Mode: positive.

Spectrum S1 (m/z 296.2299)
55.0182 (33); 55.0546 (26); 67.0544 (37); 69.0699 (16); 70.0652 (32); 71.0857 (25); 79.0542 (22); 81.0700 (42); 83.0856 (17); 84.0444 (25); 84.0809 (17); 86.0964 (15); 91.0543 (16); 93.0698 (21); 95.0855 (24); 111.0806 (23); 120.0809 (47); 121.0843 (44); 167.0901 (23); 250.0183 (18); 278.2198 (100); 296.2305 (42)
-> Losses from the precursor: H2O to 278.2198. By mass alone: 95.0855 C7H11+, 93.0698 C7H9+, 91.0543 C7H7+, 86.0964 C5H12N+, 84.0809 C5H10N+, 84.0444 C4H6NO+, 83.0856 C6H11+, 81.0700 C6H9+, 79.0542 C6H7+, 71.0857 C5H11+, 70.0652 C4H8N+, 69.0699 C5H9+, 67.0544 C5H7+, 55.0546 C4H7+, 55.0182 C3H3O+. tR 2.6 min.

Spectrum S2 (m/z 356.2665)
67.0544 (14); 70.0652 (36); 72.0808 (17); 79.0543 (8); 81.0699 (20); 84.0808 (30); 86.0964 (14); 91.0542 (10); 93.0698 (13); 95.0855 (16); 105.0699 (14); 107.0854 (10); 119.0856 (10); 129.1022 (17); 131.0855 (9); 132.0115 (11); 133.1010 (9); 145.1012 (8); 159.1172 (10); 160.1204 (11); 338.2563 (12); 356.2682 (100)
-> Losses from the precursor: H2O to 338.2563. By mass alone: 159.1172 C12H15+, 145.1012 C11H13+, 133.1010 C10H13+, 131.0855 C10H11+, 129.1022 C6H13N2O+, 119.0856 C9H11+, 107.0854 C8H11+, 105.0699 C8H9+, 95.0855 C7H11+, 93.0698 C7H9+, 91.0542 C7H7+, 86.0964 C5H12N+, 84.0808 C5H10N+, 81.0699 C6H9+, 79.0543 C6H7+, 72.0808 C4H10N+, 70.0652 C4H8N+, 67.0544 C5H7+. Ranked ion formulas (unconfirmed): C17H34N5O3+, score 0.14. tR 2.7 min.

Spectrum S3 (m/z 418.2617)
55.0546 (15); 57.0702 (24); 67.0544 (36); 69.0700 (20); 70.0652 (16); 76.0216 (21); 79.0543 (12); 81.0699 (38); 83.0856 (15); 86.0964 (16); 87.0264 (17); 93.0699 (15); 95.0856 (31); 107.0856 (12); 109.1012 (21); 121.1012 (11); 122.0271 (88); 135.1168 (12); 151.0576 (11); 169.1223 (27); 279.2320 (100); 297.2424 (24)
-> Likely formula C21H39NO5S ([M+H]+, ion C21H40NO5S+). tR 2.7 min.
Peak formulas, by exact mass: 55.0546 C4H7+ | 57.0702 C4H9+ | 67.0544 C5H7+ | 69.0700 C5H9+ | 70.0652 C4H8N+ | 76.0216 C2H6NS+ | 79.0543 C6H7+ | 81.0699 C6H9+ | 83.0856 C6H11+ | 86.0964 C5H12N+ | 87.0264 C4H7S+ | 93.0699 C7H9+ | 95.0856 C7H11+ | 107.0856 C8H11+ | 109.1012 C8H13+ | 121.1012 C9H13+ | 122.0271 C3H8NO2S+ | 135.1168 C10H15+ | 151.0576 C9H11S+ | 169.1223 C10H17O2+ | 279.2320 C18H31O2+ | 297.2424 C18H33O3+

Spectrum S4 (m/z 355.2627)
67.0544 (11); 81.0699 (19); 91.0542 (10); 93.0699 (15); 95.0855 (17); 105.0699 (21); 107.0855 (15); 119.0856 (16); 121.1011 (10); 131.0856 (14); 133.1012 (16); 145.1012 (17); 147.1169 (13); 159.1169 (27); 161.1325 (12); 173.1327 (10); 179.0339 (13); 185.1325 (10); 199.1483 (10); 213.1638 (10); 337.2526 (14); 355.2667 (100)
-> Losses from the precursor: H2O to 337.2526. By mass alone: 173.1327 C13H17+, 161.1325 C12H17+, 159.1169 C12H15+, 147.1169 C11H15+, 145.1012 C11H13+, 133.1012 C10H13+, 131.0856 C10H11+, 121.1011 C9H13+, 119.0856 C9H11+, 107.0855 C8H11+, 105.0699 C8H9+, 95.0855 C7H11+, 93.0699 C7H9+, 91.0542 C7H7+, 81.0699 C6H9+, 67.0544 C5H7+. tR 2.7 min.

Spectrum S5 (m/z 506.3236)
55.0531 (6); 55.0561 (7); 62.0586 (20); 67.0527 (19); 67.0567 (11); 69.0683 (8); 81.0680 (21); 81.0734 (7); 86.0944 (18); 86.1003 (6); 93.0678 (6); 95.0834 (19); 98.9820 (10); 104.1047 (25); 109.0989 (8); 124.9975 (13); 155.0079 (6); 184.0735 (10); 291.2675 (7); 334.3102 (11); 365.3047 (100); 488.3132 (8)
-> The ion is C25H49NO7P+. A better scan would help confirm this. tR 3.0 min.

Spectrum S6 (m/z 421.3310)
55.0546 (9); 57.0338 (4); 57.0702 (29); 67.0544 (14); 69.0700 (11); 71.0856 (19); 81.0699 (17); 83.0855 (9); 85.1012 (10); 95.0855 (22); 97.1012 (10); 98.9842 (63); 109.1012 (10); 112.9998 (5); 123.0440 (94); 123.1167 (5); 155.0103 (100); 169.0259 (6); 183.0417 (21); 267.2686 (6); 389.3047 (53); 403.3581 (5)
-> Likely formula C26H44O4 ([M+H]+, ion C26H45O4+). tR 3.3 min.
Peak formulas, by exact mass: 55.0546 C4H7+ | 57.0338 C3H5O+ | 57.0702 C4H9+ | 67.0544 C5H7+ | 69.0700 C5H9+ | 71.0856 C5H11+ | 81.0699 C6H9+ | 83.0855 C6H11+ | 85.1012 C6H13+ | 95.0855 C7H11+ | 97.1012 C7H13+ | 109.1012 C8H13+ | 123.0440 C7H7O2+ | 123.1167 C9H15+ | 267.2686 C18H35O+ | 389.3047 C25H41O3+

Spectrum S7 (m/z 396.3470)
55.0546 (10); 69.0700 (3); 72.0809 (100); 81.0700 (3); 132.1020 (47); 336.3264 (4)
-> Likely the lipid FA 18:1 amide of leucine (C24H45NO3, [M+H]+). tR 3.5 min.
Peak formulas, by exact mass: 55.0546 C4H7+ | 72.0809 C4H10N+ | 132.1020 C6H14NO2+ | 336.3264 C22H42NO+

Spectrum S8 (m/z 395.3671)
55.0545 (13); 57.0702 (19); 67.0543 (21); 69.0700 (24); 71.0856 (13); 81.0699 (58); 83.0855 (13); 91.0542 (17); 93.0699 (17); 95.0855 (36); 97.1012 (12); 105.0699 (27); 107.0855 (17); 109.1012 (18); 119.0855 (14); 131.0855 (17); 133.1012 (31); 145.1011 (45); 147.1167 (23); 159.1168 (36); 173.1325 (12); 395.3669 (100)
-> The ion is C29H47+. Likely class: Steroids and steroid derivatives. A better scan would help confirm this. tR 3.5 min.
Peak formulas, by exact mass: 55.0545 C4H7+ | 57.0702 C4H9+ | 67.0543 C5H7+ | 69.0700 C5H9+ | 71.0856 C5H11+ | 81.0699 C6H9+ | 83.0855 C6H11+ | 91.0542 C7H7+ | 93.0699 C7H9+ | 95.0855 C7H11+ | 97.1012 C7H13+ | 105.0699 C8H9+ | 107.0855 C8H11+ | 109.1012 C8H13+ | 119.0855 C9H11+ | 131.0855 C10H11+ | 133.1012 C10H13+ | 145.1011 C11H13+ | 147.1167 C11H15+ | 159.1168 C12H15+ | 173.1325 C13H17+ | 395.3669 C29H47+ precursor

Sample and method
Organism: Mus musculus
MS platform: Q Exactive
Sample: time: 89 days post infection; treatment: Trypanosoma cruzi infection; material: small intestine tissue; method: C8 reverse phase, positive mode, Q Exactive ddMS2; distance from anus: 35 cm; setting: jejunum; health: Chagas disease
Project: Mice GIMap Small-Intestine Positive
MassIVE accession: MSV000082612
